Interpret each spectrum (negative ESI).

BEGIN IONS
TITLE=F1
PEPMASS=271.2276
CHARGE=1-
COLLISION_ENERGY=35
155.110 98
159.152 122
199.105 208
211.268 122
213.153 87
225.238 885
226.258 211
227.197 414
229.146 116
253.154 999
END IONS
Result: Best ion formula, uncertain: C16H31O3-. Some main peaks are unassigned, so the spectrum may be mixed. Retention time: 95.4 min.

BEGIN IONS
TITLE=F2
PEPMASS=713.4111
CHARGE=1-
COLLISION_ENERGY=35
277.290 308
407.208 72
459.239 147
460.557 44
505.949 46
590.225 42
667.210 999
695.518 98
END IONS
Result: Best ion formula, uncertain: C37H61O13-. Some main peaks are unassigned, so the spectrum may be mixed. Retention time: 95.3 min.

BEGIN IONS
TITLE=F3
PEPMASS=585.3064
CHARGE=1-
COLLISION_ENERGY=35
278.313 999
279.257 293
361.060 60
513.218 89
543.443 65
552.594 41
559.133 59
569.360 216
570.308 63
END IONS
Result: Best ion formula, uncertain: C33H45O9-. This scan alone may not settle the call. Some main peaks are unassigned, so the spectrum may be mixed. Retention time: 95.4 min.

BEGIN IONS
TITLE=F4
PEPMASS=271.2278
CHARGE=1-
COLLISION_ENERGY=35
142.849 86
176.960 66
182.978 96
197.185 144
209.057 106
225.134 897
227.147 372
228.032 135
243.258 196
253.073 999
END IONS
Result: Best ion formula, uncertain: C16H31O3-. Some main peaks are unassigned, so the spectrum may be mixed. Retention time: 95.6 min.

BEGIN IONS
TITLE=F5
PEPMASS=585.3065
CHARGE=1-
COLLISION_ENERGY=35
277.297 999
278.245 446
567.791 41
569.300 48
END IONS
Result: Best ion formula, uncertain: C33H45O9-. This scan alone may not settle the call. Some main peaks are unassigned, so the spectrum may be mixed. Retention time: 95.4 min.

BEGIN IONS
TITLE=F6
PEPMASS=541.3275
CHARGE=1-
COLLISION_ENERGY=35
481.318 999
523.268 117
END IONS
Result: Formula candidates: C31H45N2O6- 0.30. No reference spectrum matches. Retention time: 95.5 min.

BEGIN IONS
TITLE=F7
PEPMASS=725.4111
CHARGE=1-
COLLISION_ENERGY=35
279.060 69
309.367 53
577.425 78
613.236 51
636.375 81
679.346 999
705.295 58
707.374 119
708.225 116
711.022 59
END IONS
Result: Best ion formula, uncertain: C38H61O13-. This scan alone may not settle the call. Some main peaks are unassigned, so the spectrum may be mixed. Retention time: 95.7 min.

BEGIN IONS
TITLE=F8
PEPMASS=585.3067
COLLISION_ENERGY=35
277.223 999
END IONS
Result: Best ion formula, uncertain: C33H45O9-. Some main peaks are unassigned, so the spectrum may be mixed. Retention time: 95.3 min.

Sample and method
Listed for the study as a whole: Petroselinum crispum, blank sample
Acquired on: LTQ-FT (Thermo Fisher Scientific)
Run details: treatment: cultivation shelf grown, 15N labeled; organism: Petroselinum crispum; tissue: shoot; cultivar: Paramount
Data set: LC-MS analysis of parsley
Repository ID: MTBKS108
